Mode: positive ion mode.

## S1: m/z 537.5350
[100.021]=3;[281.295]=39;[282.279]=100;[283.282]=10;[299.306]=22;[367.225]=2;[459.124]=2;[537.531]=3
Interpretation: [M+H]+ of C34H68N2O2; a weak lead is N-[2-(hexadecanoylamino)ethyl]hexadecanamide, CCCCCCCCCCCCCCCC(=O)NCCNC(=O)CCCCCCCCCCCCCCC or something close to it. Class: Fatty Acyls. tR 9.6 min.
Possible structures for C34H68N2O2 [M+H]+ (probability): N-[2-(hexadecanoylamino)ethyl]hexadecanamide, CCCCCCCCCCCCCCCC(=O)NCCNC(=O)CCCCCCCCCCCCCCC (68%); not listed (32%)
Peaks: 281.295 C18H37N2+; 282.279 C18H36NO+; 299.306 C18H39N2O+; 537.531 C34H69N2O2+ (precursor)

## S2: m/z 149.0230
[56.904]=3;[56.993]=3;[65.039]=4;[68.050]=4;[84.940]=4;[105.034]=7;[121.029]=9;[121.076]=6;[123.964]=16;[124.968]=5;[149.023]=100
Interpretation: Composition C8H5O3+; not identified further. tR 9.6 min.

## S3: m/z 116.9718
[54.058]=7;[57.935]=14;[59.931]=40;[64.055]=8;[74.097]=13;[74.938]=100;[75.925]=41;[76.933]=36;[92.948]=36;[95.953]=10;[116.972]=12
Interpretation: Likely inorganic or metal-containing ion. tR 9.6 min.

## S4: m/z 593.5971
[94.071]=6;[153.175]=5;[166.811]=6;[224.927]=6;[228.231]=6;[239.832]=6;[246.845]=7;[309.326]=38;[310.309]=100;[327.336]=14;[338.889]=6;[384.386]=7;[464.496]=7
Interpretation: [M+H]+ of C38H76N2O2; probably CCCCCCCCCCCCCCCCCC(=O)NCCNC(=O)CCCCCCCCCCCCCCCCC or a near isomer. Class: Fatty Acyls. tR 9.6 min.
Possible structures for C38H76N2O2 [M+H]+ (probability): CCCCCCCCCCCCCCCCCC(=O)NCCNC(=O)CCCCCCCCCCCCCCCCC (72%); not listed (28%)
Peaks: 228.231 C14H30NO+; 309.326 C20H41N2+; 310.309 C20H40NO+; 327.336 C20H43N2O+

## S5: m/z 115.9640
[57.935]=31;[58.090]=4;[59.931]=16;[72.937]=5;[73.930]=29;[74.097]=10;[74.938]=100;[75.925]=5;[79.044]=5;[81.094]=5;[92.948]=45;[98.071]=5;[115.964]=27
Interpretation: Likely inorganic or metal-containing ion. tR 9.6 min.

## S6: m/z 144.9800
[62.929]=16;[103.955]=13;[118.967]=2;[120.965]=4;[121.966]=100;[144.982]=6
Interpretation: Likely inorganic or metal-containing ion. tR 9.6 min.

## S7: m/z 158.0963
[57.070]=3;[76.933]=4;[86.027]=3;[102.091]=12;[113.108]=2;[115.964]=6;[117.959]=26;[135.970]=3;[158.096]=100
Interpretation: Likely inorganic or metal-containing ion. tR 9.7 min.

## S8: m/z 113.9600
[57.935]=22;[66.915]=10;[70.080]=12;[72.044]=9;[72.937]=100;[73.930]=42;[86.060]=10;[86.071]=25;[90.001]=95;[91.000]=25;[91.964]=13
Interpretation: Likely inorganic or metal-containing ion. This scan alone may not settle the call. tR 9.7 min.

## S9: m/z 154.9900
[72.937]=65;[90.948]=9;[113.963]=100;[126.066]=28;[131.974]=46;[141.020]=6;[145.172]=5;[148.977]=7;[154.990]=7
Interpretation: Likely inorganic or metal-containing ion. tR 9.7 min.

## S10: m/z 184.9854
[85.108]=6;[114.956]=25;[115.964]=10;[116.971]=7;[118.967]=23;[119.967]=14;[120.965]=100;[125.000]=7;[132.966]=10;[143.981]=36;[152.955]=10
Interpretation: Likely inorganic or metal-containing ion. tR 9.8 min.

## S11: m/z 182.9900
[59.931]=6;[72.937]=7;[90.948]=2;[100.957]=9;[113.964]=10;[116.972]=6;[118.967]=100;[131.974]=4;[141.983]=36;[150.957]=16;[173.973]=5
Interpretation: Likely inorganic or metal-containing ion. tR 9.9 min.

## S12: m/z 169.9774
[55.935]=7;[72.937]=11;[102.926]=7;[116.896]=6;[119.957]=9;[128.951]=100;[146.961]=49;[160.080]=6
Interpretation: Likely inorganic or metal-containing ion. tR 9.9 min.

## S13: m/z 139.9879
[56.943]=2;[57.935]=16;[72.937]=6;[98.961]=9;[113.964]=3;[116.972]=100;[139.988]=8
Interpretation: Likely inorganic or metal-containing ion. tR 9.9 min.

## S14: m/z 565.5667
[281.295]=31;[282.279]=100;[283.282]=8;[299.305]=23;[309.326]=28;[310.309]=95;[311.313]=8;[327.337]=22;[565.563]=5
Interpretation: [M+H]+ of C36H72N2O2; probably N-[2-(hexadecanoylamino)ethyl]octadecanamide, CCCCCCCCCCCCCCCCCC(=O)NCCNC(=O)CCCCCCCCCCCCCCC or a near isomer. Class: Fatty Acyls. tR 10.0 min.
Possible structures for C36H72N2O2 [M+H]+ (probability): N-[2-(hexadecanoylamino)ethyl]octadecanamide, CCCCCCCCCCCCCCCCCC(=O)NCCNC(=O)CCCCCCCCCCCCCCC (73%); not listed (27%)
Peaks: 281.295 C18H37N2+; 282.279 C18H36NO+; 299.305 C18H39N2O+; 309.326 C20H41N2+; 310.309 C20H40NO+; 327.337 C20H43N2O+; 565.563 C36H73N2O2+ (precursor)

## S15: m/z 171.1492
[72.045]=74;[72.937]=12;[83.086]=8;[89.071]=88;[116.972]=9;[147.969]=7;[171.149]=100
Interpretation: Tentatively 3-Cyclohexyl-1,1-dimethylurea, CN(C)C(=O)NC1CCCCC1 (C9H18N2O, [M+H]+). tR 10.1 min.
Possible structures for C9H18N2O [M+H]+ (probability): 3-Cyclohexyl-1,1-dimethylurea, CN(C)C(=O)NC1CCCCC1 (59%); not listed (41%)
Peaks: 72.045 C3H6NO+; 83.086 C6H11+; 89.071 C3H9N2O+; 171.149 C9H19N2O+ (precursor)

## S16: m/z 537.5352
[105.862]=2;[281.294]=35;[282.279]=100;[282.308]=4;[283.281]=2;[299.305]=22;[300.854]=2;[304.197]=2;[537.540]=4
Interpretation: [M+H]+ of C34H68N2O2; probably N-[2-(hexadecanoylamino)ethyl]hexadecanamide, CCCCCCCCCCCCCCCC(=O)NCCNC(=O)CCCCCCCCCCCCCCC or a near isomer. Class: Fatty Acyls. tR 10.1 min.
Possible structures for C34H68N2O2 [M+H]+ (probability): N-[2-(hexadecanoylamino)ethyl]hexadecanamide, CCCCCCCCCCCCCCCC(=O)NCCNC(=O)CCCCCCCCCCCCCCC (72%); 2-hexyl-N-[2-(2-hexyldecanoylamino)ethyl]decanamide, CCCCCCCCC(CCCCCC)C(=O)NCCNC(=O)C(CCCCCC)CCCCCCCC (4%); not listed (24%)
Peaks: 281.294 C18H37N2+; 282.279 C18H36NO+; 299.305 C18H39N2O+; 537.540 C34H69N2O2+ (precursor)

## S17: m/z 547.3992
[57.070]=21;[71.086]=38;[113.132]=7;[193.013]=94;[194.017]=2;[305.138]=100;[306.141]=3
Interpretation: Ion C33H55O6+, likely [M+H]+ of C33H54O6; structure open. Class: Benzene and substituted derivatives. tR 10.1 min.
Possible structures for C33H54O6 [M+H]+ (probability): Tris(2-ethylhexyl)trimellitate, CCCCC(CC)COC(=O)c1ccc(C(=O)OCC(CC)CCCC)c(C(=O)OCC(CC)CCCC)c1 (30%); tris(6-methylheptyl) benzene-1,2,4-tricarboxylate, CC(C)CCCCCOC(=O)c1ccc(C(=O)OCCCCCC(C)C)c(C(=O)OCCCCCC(C)C)c1 (12%); trioctyl benzene-1,2,4-tricarboxylate, CCCCCCCCOC(=O)c1ccc(C(=O)OCCCCCCCC)c(C(=O)OCCCCCCCC)c1 (11%); tris(2-ethylhexyl) benzene-1,2,3-tricarboxylate, CCCCC(CC)COC(=O)c1cccc(C(=O)OCC(CC)CCCC)c1C(=O)OCC(CC)CCCC (4%); tris(6-methylheptyl) benzene-1,2,3-tricarboxylate, CC(C)CCCCCOC(=O)c1cccc(C(=O)OCCCCCC(C)C)c1C(=O)OCCCCCC(C)C (4%); not listed (39%)
Peaks: 57.070 C4H9+; 71.086 C5H11+; 113.132 C8H17+; 193.013 C9H5O5+; 305.138 C17H21O5+

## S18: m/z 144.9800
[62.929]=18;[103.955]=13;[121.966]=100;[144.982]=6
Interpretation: Likely inorganic or metal-containing ion. This scan alone may not settle the call. tR 10.1 min.

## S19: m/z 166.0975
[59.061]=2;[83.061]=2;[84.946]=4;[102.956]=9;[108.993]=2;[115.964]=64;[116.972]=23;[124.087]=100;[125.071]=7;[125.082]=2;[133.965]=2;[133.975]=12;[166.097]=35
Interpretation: Ion C8H12N3O+, likely [M+H]+ of C8H11N3O; structure open. This scan alone may not settle the call. tR 10.2 min.
Peaks: 124.087 C6H10N3+; 125.071 C6H9N2O+; 166.097 C8H12N3O+ (precursor)

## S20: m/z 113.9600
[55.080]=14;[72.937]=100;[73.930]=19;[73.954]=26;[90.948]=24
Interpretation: Likely inorganic or metal-containing ion. tR 10.2 min.

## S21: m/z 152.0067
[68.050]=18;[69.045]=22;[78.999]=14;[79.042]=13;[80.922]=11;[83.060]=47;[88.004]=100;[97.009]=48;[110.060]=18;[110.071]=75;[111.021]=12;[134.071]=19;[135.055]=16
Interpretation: Unassigned. tR 10.2 min.

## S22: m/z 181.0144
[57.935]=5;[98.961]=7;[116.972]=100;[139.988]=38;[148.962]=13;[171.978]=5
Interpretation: Likely inorganic or metal-containing ion. tR 10.3 min.

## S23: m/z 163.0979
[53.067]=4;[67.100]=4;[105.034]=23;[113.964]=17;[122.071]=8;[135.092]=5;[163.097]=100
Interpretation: Composition C8H11N4+; not identified further. This scan alone may not settle the call. tR 10.3 min.

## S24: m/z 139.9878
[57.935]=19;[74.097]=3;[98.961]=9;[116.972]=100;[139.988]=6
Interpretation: Likely nickel adduct ion: NiC4H6N2+. tR 10.4 min.

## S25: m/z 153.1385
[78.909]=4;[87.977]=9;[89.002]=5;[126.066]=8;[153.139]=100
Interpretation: Ion formula probably C9H17N2+. This scan alone may not settle the call. tR 10.5 min.

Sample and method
Source: Mus musculus
MS platform: Q Exactive
Preparation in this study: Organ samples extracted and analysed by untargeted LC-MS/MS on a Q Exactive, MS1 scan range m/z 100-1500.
Sample: material: trachea; sex: female
Dataset: ABX 3D Mouse Plates 22-28
Repository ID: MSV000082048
